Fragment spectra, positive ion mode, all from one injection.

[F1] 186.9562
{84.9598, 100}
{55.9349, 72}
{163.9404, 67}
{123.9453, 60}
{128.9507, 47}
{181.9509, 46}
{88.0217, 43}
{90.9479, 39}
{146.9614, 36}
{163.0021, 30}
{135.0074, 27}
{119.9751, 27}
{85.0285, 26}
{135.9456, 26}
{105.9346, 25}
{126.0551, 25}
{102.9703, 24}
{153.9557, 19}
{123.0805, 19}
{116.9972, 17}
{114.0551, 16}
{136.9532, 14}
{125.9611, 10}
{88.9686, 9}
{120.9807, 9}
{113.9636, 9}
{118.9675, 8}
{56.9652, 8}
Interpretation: Likely inorganic or metal-containing ion. Observed at 2.9 min.

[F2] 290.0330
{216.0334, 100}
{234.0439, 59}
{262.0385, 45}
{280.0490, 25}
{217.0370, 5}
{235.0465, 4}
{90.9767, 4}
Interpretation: Reads as calcium adduct ion (CaC12H12NO5+). Observed at 2.8 min.

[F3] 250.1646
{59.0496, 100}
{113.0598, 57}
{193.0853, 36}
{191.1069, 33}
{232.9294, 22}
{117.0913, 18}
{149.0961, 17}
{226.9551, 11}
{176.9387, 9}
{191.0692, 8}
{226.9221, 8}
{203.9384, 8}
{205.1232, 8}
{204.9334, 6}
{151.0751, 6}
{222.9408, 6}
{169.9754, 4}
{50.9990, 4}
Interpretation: Ion C11H24NO5+, likely [M+NH4]+ of C11H20O5; structure open. Observed at 2.9 min.
Peak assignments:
  m/z 59.0496 C3H7O+
  m/z 113.0598 C6H9O2+
  m/z 117.0913 C6H13O2+
  m/z 149.0961 C10H13O+
  m/z 151.0751 C9H11O2+

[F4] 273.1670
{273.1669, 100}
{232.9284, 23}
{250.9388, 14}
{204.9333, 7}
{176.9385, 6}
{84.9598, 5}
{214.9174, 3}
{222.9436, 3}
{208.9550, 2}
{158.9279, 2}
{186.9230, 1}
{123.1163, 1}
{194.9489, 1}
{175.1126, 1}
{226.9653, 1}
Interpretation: Likely inorganic or metal-containing ion. Observed at 3.0 min.

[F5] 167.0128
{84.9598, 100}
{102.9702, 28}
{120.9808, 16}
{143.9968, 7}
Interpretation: Likely inorganic or metal-containing ion. Observed at 2.8 min.

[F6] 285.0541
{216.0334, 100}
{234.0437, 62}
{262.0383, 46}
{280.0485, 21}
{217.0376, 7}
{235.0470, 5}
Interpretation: Reads as calcium adduct ion (CaC13H13N2O3+). Observed at 2.8 min.

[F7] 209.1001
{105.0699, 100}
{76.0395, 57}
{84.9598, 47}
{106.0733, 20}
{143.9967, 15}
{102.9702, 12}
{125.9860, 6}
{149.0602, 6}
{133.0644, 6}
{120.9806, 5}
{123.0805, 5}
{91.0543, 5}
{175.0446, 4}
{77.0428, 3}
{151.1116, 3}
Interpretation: Likely N-acetylphenylalanine, CC(=O)NC(Cc1ccccc1)C(=O)O (C11H13NO3, [M+H]+). The selected precursor is its M+1 isotope peak. Observed at 2.8 min.

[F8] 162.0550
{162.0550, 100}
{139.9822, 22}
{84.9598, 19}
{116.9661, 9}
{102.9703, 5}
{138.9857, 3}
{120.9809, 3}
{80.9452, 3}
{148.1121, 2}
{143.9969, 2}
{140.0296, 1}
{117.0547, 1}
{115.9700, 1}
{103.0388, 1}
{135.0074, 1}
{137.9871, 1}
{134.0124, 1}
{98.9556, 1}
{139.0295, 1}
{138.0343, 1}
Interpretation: Reads as magnesium adduct ion (MgC3H12N3OS+). Observed at 2.8 min.

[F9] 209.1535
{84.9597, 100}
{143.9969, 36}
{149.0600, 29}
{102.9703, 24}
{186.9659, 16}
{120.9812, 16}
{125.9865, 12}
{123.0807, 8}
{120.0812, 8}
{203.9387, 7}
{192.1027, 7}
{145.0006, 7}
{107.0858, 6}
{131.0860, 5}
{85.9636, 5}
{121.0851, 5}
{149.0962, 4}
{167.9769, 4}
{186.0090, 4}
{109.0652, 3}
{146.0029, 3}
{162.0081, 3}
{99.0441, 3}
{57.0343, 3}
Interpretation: The ion is C13H21O2+. This scan alone may not settle the call. Some main peaks are unassigned, so the spectrum may be mixed. Observed at 2.8 min.

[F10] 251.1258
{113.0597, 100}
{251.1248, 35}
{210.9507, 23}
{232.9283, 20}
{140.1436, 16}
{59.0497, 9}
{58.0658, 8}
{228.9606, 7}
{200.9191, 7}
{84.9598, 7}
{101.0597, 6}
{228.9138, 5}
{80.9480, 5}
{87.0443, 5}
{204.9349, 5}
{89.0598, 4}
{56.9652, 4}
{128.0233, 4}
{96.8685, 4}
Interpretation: Tentative composition C12H20NaO4+. This scan alone may not settle the call. Observed at 2.7 min.
Peak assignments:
  m/z 59.0497 C3H7O+
  m/z 87.0443 C4H7O2+
  m/z 89.0598 C4H9O2+
  m/z 101.0597 C5H9O2+
  m/z 113.0597 C6H9O2+
  m/z 251.1248 C12H20NaO4+ (precursor)

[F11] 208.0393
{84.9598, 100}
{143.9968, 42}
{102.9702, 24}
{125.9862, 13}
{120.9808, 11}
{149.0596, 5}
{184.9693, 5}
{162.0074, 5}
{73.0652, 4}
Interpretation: Reads as calcium adduct ion (CaC7H10N3O2+). Observed at 2.9 min.

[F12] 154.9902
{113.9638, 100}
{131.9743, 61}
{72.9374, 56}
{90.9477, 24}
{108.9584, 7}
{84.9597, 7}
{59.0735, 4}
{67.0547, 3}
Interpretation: Likely inorganic or metal-containing ion. Observed at 2.7 min.

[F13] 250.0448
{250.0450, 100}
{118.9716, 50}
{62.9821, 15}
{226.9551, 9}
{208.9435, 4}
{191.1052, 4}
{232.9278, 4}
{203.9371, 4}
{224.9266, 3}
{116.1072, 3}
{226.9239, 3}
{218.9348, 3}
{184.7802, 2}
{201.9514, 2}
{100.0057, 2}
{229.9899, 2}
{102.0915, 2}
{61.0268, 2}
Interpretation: Likely inorganic or metal-containing ion. Observed at 2.8 min.

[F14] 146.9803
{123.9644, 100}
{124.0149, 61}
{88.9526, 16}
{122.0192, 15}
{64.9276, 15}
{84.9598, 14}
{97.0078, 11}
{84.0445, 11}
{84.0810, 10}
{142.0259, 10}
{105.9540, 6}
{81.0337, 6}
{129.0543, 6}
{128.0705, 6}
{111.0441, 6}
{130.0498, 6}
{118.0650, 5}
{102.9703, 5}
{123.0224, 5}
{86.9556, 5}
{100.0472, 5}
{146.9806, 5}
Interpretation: Not annotated. Observed at 2.8 min.

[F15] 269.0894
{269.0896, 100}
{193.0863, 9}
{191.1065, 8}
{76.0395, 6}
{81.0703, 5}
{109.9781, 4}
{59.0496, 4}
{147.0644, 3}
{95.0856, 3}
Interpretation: Tentative composition C13H14N2NaO3+. This scan alone may not settle the call. Observed at 2.9 min.
Peak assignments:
  m/z 59.0496 C3H7O+
  m/z 76.0395 C2H6NO2+
  m/z 81.0703 C6H9+
  m/z 95.0856 C7H11+
  m/z 193.0863 C11H13O3+
  m/z 269.0896 C13H14N2NaO3+ (precursor)

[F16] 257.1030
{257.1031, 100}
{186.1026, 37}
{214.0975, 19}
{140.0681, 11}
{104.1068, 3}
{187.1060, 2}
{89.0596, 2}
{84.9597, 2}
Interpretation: Likely Lumiflavin, Cc1cc2nc3c(O)nc(=O)nc-3n(C)c2cc1C (C13H12N4O2, [M+H]+). Class: Pteridines and derivatives. Observed at 2.8 min.
Peak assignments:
  m/z 186.1026 C11H12N3+
  m/z 214.0975 C12H12N3O+
  m/z 257.1031 C13H13N4O2+ (precursor)
Chance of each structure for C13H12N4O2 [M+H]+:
  Lumiflavin, Cc1cc2nc3c(O)nc(=O)nc-3n(C)c2cc1C, p=0.81
  other, p=0.19

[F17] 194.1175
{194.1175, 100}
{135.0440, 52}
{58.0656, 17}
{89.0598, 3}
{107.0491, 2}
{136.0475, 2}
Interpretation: [M]+ of C11H16NO2; best candidate, uncertain: (4-carboxyphenyl)methyl-trimethylazanium, C[N+](C)(C)Cc1ccc(C(=O)O)cc1. Observed at 3.0 min.
Peak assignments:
  m/z 58.0656 C3H8N+
  m/z 107.0491 C7H7O+
  m/z 135.0440 C8H7O2+
  m/z 194.1175 C11H16NO2+ (precursor)
Chance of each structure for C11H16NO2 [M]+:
  (4-carboxyphenyl)methyl-trimethylazanium, C[N+](C)(C)Cc1ccc(C(=O)O)cc1, p=0.58
  (3-carboxyphenyl)methyl-trimethylazanium, C[N+](C)(C)Cc1cccc(C(=O)O)c1, p=0.06
  other, p=0.36

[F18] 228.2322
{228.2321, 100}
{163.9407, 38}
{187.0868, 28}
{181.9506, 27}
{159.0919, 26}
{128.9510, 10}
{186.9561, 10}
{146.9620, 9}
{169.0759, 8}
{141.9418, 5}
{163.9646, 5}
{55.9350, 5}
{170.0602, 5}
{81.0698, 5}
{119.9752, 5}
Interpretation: Likely inorganic or metal-containing ion. This scan alone may not settle the call. Observed at 2.9 min.

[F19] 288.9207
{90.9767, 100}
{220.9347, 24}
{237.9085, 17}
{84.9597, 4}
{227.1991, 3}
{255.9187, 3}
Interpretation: Likely inorganic or metal-containing ion. Observed at 2.9 min.
